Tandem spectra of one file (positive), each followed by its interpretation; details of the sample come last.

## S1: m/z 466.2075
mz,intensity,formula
85.0290,5,C4H5O2+
97.0288,8,C5H5O2+
99.0083,5,C4H3O3+
101.0966,5,C6H13O+
109.0288,5,C6H5O2+
123.0442,18,C7H7O2+
127.0391,11,C6H7O3+
141.0546,67,C7H9O3+
145.0493,4,C6H9O4+
159.0652,100,C7H11O4+
213.0744,3,
231.0484,2,
239.7353,2,
267.0855,3,
285.0963,6,C13H17O7+
303.1077,4,C13H19O8+
335.2696,4,
335.3058,8,
335.3426,2,
335.3657,2,
427.4877,2,
443.9792,2,
Call: Best ion formula, uncertain: C23H32NO9+. RT 6.8 min.

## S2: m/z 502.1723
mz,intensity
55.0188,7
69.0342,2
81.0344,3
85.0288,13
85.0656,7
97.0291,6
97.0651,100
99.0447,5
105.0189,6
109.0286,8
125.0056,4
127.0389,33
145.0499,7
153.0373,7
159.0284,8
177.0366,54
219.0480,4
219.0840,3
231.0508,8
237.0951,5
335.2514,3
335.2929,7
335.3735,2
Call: Small ions: 109.0286 C6H5O2+, 105.0189 C3H5O4+, 99.0447 C5H7O2+, 97.0651 C6H9O+, 97.0291 C5H5O2+, 85.0656 C5H9O+, 85.0288 C4H5O2+. Tentative formulas, best first: C22H32NO10S+, score 0.18. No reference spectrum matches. RT 6.2 min.

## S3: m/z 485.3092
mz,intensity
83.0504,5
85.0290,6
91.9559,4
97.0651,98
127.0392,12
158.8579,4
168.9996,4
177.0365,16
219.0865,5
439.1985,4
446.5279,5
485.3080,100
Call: Small ions: 127.0392 C6H7O3+, 97.0651 C6H9O+, 85.0290 C4H5O2+. Tentative formulas, best first: C24H46NaO8+, score 0.17. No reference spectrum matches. RT 6.2 min.

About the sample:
Source: Matricaria chamomilla var. recutita
Mass spectrometer: Orbitrap Fusion
Study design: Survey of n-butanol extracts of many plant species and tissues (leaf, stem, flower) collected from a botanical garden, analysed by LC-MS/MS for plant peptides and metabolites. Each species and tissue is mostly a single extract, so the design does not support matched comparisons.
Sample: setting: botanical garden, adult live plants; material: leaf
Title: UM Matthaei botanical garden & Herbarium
Tags: Plant peptides
